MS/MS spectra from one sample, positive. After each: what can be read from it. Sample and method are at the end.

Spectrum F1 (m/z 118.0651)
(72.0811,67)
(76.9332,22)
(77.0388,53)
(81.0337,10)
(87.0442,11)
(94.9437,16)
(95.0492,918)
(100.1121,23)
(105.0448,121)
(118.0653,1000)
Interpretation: Best ion formula, uncertain: C8H8N+. RT = 12.3 min

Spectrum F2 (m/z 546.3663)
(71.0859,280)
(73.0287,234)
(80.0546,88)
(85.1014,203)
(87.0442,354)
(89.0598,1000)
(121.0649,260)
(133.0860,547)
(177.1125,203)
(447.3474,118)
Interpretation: Likely formula C28H48O9 ([M+NH4]+, ion C28H52NO9+). (p = 0.73). RT = 12.3 min

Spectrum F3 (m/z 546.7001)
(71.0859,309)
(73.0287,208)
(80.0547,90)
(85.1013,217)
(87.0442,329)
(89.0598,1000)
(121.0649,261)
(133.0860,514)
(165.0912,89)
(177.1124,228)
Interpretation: Low-mass fragments fit 133.0860 C6H13O3+, 89.0598 C4H9O2+, 87.0442 C4H7O2+. Possible markers: 133.0860 (polyethylene glycol unit), 89.0598 (polyethylene glycol unit). RT = 12.3 min

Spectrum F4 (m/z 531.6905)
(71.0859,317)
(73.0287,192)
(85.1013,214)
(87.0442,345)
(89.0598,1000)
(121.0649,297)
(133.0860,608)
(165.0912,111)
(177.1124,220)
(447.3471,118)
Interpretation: Low-mass fragments fit 133.0860 C6H13O3+, 89.0598 C4H9O2+, 87.0442 C4H7O2+. Possible markers: 133.0860 (polyethylene glycol unit), 89.0598 (polyethylene glycol unit). RT = 12.3 min

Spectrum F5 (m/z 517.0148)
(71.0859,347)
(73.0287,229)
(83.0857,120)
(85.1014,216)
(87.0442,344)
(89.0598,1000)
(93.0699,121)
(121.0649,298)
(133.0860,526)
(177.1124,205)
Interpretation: Formula candidates: C15H19O16P2+ 0.20. Low-mass fragments fit 133.0860 C6H13O3+, 89.0598 C4H9O2+, 71.0859 C5H11+. Possible markers: 133.0860 (polyethylene glycol unit), 89.0598 (polyethylene glycol unit). RT = 12.3 min

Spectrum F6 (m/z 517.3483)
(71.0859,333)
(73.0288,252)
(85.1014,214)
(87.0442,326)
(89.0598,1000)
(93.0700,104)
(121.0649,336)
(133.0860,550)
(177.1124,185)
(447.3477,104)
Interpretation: Formula candidates: C26H49N2O8+ 0.39. Low-mass fragments fit 133.0860 C6H13O3+, 121.0649 C8H9O+, 89.0598 C4H9O2+. Possible markers: 133.0860 (polyethylene glycol unit), 89.0598 (polyethylene glycol unit). RT = 12.4 min

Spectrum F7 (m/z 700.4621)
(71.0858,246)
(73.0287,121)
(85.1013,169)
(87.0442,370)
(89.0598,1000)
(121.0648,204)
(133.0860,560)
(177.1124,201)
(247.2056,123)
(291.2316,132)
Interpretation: Formula candidates: C37H66NO11+ 0.58. If right, neutral C37H62O11, [M+NH4]+. Low-mass fragments fit 133.0860 C6H13O3+, 89.0598 C4H9O2+, 87.0442 C4H7O2+. Possible markers: 133.0860 (polyethylene glycol unit), 89.0598 (polyethylene glycol unit). RT = 12.4 min

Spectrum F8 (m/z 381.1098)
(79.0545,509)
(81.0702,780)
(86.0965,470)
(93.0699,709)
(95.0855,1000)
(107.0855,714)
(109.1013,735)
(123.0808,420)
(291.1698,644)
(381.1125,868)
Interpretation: Low-mass fragments fit 109.1013 C8H13+, 95.0855 C7H11+, 81.0702 C6H9+. RT = 12.4 min

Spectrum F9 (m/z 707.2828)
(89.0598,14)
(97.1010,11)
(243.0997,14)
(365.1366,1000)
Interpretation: Best ion formula, uncertain: C40H44NaO10+. Class: Furanoid lignans. (p = 0.77). RT = 12.4 min

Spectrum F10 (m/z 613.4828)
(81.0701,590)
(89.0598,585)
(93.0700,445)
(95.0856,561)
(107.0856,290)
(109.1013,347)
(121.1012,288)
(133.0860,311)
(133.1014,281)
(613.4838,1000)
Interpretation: Likely formula C39H64O5 ([M+H]+, ion C39H65O5+). (p = 0.94). RT = 12.5 min

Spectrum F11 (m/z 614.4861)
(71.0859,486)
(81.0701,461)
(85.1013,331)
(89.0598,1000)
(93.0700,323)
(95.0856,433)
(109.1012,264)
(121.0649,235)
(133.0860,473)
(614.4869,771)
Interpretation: Best ion formula, uncertain: C39H65O5+. RT = 12.5 min

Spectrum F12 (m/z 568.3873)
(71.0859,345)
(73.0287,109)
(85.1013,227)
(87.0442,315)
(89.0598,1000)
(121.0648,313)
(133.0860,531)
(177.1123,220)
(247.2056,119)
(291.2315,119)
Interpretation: Formula candidates: C31H54NO8+ 0.19. Low-mass fragments fit 133.0860 C6H13O3+, 89.0598 C4H9O2+, 71.0859 C5H11+. Possible markers: 133.0860 (polyethylene glycol unit), 89.0598 (polyethylene glycol unit). RT = 12.5 min

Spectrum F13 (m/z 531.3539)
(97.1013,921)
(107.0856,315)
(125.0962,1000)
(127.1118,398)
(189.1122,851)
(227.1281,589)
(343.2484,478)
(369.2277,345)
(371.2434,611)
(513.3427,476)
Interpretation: Assigned ions: 189.1122 C9H17O4+, 125.0962 C8H13O+, 97.1013 C7H13+. Best ion formula, uncertain: C28H51O9+. RT = 12.6 min

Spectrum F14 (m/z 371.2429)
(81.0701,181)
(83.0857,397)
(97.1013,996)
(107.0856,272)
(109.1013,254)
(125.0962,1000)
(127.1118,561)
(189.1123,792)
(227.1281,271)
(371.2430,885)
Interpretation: Assigned ions: 189.1123 C9H17O4+, 127.1118 C8H15O+, 125.0962 C8H13O+, 97.1013 C7H13+. Likely formula C20H34O6 ([M+H]+, ion C20H35O6+). (p = 0.81). RT = 12.6 min

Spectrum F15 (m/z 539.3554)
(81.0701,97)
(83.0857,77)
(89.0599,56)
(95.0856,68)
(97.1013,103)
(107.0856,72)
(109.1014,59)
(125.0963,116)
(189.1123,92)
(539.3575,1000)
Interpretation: Formula candidates: C25H51N2O10+ 0.31. Low-mass fragments fit 125.0963 C8H13O+, 97.1013 C7H13+, 81.0701 C6H9+. RT = 12.6 min

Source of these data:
Organism or sample type: Solanum lycopersicum
MS platform: Q Exactive
This injection: method: Scherzo column, positive ESI, Q Exactive; material: Endocarp; extract: methanol-water (1:1)
Data set: Tomato Endophyte Positive Mode
Tags: Tomato, Endophyte
Repository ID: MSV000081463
